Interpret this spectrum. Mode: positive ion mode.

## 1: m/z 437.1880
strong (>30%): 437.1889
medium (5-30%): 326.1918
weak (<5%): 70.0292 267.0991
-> Tentative composition C23H30N2NaO3S+. It comes off at 7.5 min.
Peak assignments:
437.1889 = C23H30N2NaO3S+ (precursor)
267.0991 = C15H16NaO3+
70.0292 = C3H4NO+

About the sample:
Source given for the study: Skin microbe isolates
Acquired on: impact HD
Sample: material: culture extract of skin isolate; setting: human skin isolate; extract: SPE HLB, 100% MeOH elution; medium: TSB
Dataset: Human Skin Microbiome Isolates
Tags: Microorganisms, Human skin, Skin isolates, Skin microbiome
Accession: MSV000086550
